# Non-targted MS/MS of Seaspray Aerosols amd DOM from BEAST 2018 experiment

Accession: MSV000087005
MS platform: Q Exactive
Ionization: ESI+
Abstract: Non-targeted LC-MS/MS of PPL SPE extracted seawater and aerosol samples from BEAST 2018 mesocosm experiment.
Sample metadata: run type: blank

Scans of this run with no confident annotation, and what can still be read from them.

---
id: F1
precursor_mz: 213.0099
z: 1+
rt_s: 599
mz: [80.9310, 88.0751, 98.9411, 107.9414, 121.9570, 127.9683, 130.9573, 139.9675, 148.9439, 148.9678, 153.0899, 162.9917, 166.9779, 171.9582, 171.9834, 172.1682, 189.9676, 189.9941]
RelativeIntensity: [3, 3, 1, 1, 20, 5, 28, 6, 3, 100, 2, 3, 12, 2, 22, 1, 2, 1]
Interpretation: Reads as inorganic or metal-containing ion. (p = 0.80)

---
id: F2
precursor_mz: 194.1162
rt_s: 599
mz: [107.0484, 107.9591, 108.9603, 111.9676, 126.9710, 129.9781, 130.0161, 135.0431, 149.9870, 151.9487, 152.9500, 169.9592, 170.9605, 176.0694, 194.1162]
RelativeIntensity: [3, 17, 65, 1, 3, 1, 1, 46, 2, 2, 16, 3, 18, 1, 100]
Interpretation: The ion is C11H16NO2+.

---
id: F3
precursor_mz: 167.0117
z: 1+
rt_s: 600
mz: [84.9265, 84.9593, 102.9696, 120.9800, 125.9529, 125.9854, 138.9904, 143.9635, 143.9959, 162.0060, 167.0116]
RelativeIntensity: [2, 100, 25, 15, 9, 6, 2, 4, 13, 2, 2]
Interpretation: Reads as inorganic or metal-containing ion. (p = 0.80)

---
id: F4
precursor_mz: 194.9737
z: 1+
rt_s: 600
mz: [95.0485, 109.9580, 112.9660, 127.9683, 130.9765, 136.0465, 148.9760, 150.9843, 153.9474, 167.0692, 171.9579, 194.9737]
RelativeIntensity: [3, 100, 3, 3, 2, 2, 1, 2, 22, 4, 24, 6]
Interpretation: Reads as inorganic or metal-containing ion. (p = 0.80)

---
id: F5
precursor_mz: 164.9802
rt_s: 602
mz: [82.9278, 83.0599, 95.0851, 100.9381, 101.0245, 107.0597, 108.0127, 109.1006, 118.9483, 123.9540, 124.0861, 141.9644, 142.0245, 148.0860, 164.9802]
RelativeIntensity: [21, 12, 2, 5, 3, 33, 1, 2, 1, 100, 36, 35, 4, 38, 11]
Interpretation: No annotation.

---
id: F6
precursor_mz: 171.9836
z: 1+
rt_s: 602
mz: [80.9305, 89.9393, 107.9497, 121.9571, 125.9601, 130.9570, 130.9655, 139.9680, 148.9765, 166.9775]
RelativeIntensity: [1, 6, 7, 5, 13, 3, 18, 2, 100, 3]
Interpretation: Reads as inorganic or metal-containing ion. (p = 0.80)

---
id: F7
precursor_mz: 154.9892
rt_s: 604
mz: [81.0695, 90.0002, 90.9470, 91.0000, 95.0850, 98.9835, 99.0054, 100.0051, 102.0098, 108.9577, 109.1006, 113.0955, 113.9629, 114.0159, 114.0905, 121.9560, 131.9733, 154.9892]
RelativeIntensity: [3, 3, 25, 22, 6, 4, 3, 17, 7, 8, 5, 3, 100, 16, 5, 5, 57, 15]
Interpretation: Probably not a sample metabolite as such: iron adduct ion, FeC4H7N2O+. (p = 0.92)

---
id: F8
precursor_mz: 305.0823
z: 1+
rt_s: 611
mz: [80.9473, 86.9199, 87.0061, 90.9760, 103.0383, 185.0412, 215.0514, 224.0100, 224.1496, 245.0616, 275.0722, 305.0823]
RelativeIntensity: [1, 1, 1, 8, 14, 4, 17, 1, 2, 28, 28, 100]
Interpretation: Ion formula probably C10H18NaO9+. (p = 0.62).
Peaks:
  87.0061 = C3H3O3+
  103.0383 = C4H7O3+
  185.0412 = C6H10NaO5+
  215.0514 = C7H12NaO6+
  245.0616 = C8H14NaO7+
  275.0722 = C9H16NaO8+
  305.0823 = C10H18NaO9+ (precursor)

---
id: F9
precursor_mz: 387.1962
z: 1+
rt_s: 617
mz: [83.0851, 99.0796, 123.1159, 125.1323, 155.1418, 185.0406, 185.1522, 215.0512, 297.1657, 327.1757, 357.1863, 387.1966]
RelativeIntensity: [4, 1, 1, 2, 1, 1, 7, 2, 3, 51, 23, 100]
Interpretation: Ion formula probably C17H32NaO8+. (p = 0.70).
Peaks:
  83.0851 = C6H11+
  185.1522 = C11H21O2+
  215.0512 = C7H12NaO6+
  297.1657 = C14H26NaO5+
  327.1757 = C15H28NaO6+
  357.1863 = C16H30NaO7+
  387.1966 = C17H32NaO8+ (precursor)

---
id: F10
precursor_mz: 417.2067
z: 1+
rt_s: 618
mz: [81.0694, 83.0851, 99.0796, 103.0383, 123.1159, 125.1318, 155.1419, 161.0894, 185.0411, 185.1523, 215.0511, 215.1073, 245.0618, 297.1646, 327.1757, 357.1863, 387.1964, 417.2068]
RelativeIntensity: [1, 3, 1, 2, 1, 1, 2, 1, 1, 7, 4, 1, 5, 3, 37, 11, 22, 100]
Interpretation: Losses from the precursor: CH2O to 387.1964, C2H4O2 to 357.1863. Candidate ion formulas, none certain: C24H33O4S+ (94% of fragment height). Under C24H33O4S+: fragment formulas: 387.1964 C23H31O3S+, 357.1863 C22H29O2S+, 327.1757 C21H27OS+, 297.1646 C20H25S+, 245.0618 C14H13O2S+, 215.0511 C13H11OS+, 185.1523 C11H21O2+, 155.1419 C10H19O+, 103.0383 C4H7O3+, 83.0851 C6H11+.

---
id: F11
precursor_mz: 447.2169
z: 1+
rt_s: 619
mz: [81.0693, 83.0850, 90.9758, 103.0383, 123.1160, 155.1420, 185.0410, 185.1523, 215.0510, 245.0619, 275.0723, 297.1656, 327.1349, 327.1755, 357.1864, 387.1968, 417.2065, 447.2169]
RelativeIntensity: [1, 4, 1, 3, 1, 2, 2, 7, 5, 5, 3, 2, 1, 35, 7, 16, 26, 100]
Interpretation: Losses from the precursor: CH2O to 417.2065, C2H4O2 to 387.1968. Candidate ion formulas, none certain: C25H35O5S+ (91% of fragment height); C19H36NaO10+ (91% of fragment height).

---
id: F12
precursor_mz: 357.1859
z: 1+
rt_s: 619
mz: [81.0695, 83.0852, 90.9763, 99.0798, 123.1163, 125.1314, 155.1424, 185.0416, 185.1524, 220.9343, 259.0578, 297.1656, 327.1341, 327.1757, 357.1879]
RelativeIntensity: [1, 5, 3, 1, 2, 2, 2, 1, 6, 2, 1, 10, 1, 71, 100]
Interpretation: Ion formula probably C16H30NaO7+. (p = 0.62).
Peaks:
  83.0852 = C6H11+
  185.1524 = C11H21O2+
  297.1656 = C14H26NaO5+
  327.1757 = C15H28NaO6+
  357.1879 = C16H30NaO7+ (precursor)

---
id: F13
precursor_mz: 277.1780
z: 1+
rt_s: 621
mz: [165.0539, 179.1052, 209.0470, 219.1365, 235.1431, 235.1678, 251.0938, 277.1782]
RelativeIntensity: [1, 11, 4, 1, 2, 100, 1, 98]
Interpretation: Ion C17H25O3+, likely [M+H]+ of C17H24O3; structure open. (p = 0.74).
Peaks:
  179.1052 = C11H15O2+
  235.1678 = C15H23O2+
  277.1782 = C17H25O3+ (precursor)
Possible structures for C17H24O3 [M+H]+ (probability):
  (3,6-ditert-butyl-2-formylphenyl) acetate, CC(=O)Oc1c(C(C)(C)C)ccc(C(C)(C)C)c1C=O: 9%
  (2,6-ditert-butyl-4-formylphenyl) acetate, CC(=O)Oc1c(C(C)(C)C)cc(C=O)cc1C(C)(C)C: 4%
  CC(=O)OC=C1C=C(C(C)(C)C)C(=O)C(C(C)(C)C)=C1: 3%
  none of these: 84%

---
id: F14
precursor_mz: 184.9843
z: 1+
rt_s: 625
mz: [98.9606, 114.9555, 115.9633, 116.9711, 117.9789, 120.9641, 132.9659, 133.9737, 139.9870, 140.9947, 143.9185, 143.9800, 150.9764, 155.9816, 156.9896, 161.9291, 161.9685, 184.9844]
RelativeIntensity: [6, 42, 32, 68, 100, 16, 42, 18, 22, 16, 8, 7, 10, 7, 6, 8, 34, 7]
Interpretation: Reads as inorganic or metal-containing ion. (p = 0.80)

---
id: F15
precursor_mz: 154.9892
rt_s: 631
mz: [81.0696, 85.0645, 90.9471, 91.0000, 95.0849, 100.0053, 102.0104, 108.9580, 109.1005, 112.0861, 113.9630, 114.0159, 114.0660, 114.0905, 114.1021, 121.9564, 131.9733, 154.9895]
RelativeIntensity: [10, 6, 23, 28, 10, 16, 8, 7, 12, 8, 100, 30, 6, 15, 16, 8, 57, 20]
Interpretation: Probably not a sample metabolite as such: iron adduct ion, FeC4H7N2O+. (p = 0.93)

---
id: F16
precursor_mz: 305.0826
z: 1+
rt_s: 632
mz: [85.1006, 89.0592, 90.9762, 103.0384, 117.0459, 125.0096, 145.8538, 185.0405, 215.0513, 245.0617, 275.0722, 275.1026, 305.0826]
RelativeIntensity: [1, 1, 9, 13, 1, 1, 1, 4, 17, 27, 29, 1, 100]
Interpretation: Ion formula probably C10H18NaO9+. (p = 0.62).
Peaks:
  103.0384 = C4H7O3+
  185.0405 = C6H10NaO5+
  215.0513 = C7H12NaO6+
  245.0617 = C8H14NaO7+
  275.0722 = C9H16NaO8+
  305.0826 = C10H18NaO9+ (precursor)

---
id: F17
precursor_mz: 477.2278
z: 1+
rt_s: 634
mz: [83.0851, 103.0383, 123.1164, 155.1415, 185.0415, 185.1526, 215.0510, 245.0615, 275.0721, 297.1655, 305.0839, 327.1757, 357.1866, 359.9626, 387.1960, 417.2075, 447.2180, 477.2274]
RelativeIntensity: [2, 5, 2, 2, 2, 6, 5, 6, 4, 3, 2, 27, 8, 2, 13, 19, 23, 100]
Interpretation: Ion formula probably C20H38NaO11+. (p = 0.66).
Peaks:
  83.0851 = C6H11+
  103.0383 = C4H7O3+
  123.1164 = C9H15+
  155.1415 = C10H19O+
  185.0415 = C6H10NaO5+
  185.1526 = C11H21O2+
  215.0510 = C7H12NaO6+
  245.0615 = C8H14NaO7+
  275.0721 = C9H16NaO8+
  297.1655 = C14H26NaO5+
  327.1757 = C15H28NaO6+
  357.1866 = C16H30NaO7+
  387.1960 = C17H32NaO8+
  417.2075 = C18H34NaO9+
  447.2180 = C19H36NaO10+
  477.2274 = C20H38NaO11+ (precursor)

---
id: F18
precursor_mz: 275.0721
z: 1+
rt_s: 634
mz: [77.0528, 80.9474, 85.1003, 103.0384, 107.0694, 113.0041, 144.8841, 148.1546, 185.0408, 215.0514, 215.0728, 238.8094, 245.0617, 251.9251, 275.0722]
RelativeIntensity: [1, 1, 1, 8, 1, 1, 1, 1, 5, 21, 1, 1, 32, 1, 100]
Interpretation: Ion formula probably C9H16NaO8+. (p = 0.62).
Peaks:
  103.0384 = C4H7O3+
  185.0408 = C6H10NaO5+
  215.0514 = C7H12NaO6+
  245.0617 = C8H14NaO7+
  275.0722 = C9H16NaO8+ (precursor)
Possible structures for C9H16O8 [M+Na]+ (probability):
  acetyloxymethoxymethoxymethoxymethoxymethyl acetate, CC(=O)OCOCOCOCOCOC(C)=O: 28%
  none of these: 72%

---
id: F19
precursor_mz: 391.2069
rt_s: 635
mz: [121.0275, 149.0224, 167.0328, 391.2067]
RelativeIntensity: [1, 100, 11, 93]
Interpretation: Ion formula probably C20H32NaO6+. (p = 0.88).
Peaks:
  149.0224 = C8H5O3+
  167.0328 = C8H7O4+
  391.2067 = C20H32NaO6+ (precursor)

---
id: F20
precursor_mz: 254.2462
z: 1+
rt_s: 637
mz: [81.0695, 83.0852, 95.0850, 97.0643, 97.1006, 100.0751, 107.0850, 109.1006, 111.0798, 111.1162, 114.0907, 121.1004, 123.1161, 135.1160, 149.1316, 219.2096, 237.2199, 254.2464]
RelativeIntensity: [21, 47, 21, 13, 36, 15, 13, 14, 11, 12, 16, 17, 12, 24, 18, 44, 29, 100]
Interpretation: Ion C16H32NO+, likely [M+H]+ of C16H31NO; structure open. Class: Fatty Acyls. (p = 0.74).
Peaks:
  81.0695 = C6H9+
  83.0852 = C6H11+
  95.0850 = C7H11+
  97.0643 = C6H9O+
  97.1006 = C7H13+
  100.0751 = C5H10NO+
  107.0850 = C8H11+
  109.1006 = C8H13+
  111.0798 = C7H11O+
  111.1162 = C8H15+
  114.0907 = C6H12NO+
  121.1004 = C9H13+
  123.1161 = C9H15+
  135.1160 = C10H15+
  219.2096 = C16H27+
  237.2199 = C16H29O+
  254.2464 = C16H32NO+ (precursor)

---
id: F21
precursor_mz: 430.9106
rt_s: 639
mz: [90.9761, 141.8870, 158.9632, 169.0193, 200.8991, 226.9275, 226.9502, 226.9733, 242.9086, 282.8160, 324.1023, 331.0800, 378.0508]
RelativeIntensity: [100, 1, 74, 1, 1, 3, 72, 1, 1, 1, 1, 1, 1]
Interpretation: Probably not a sample metabolite as such: salt cluster ion, C6H6O12Na7+. (p = 0.84)

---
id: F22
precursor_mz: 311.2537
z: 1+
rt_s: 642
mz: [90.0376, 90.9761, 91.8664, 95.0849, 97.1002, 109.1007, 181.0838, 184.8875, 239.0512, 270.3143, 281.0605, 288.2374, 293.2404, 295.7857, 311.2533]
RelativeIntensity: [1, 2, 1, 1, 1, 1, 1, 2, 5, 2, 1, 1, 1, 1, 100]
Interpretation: No confident match or formula.

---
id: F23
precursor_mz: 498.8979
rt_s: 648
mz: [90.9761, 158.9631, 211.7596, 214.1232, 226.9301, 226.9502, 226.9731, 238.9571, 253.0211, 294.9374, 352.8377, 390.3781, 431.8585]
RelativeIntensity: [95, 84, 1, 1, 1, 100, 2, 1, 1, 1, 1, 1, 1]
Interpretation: Probably not a sample metabolite as such: salt cluster ion, C7H3O10F6Na6+. (p = 0.96)

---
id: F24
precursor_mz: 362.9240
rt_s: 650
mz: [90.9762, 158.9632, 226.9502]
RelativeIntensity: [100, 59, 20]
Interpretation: Reads as inorganic or metal-containing ion. (p = 0.80)

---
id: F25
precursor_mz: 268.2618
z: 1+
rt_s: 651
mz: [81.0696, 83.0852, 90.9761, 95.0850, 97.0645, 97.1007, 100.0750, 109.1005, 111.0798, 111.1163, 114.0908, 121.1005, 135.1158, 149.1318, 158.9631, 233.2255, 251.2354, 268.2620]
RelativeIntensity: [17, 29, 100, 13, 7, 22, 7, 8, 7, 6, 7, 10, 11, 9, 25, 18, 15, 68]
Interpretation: Ion formula probably C17H34NO+. (p = 0.77).
Peaks:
  81.0696 = C6H9+
  83.0852 = C6H11+
  95.0850 = C7H11+
  97.0645 = C6H9O+
  97.1007 = C7H13+
  100.0750 = C5H10NO+
  109.1005 = C8H13+
  111.0798 = C7H11O+
  111.1163 = C8H15+
  114.0908 = C6H12NO+
  121.1005 = C9H13+
  135.1158 = C10H15+
  233.2255 = C17H29+
  251.2354 = C17H31O+
  268.2620 = C17H34NO+ (precursor)
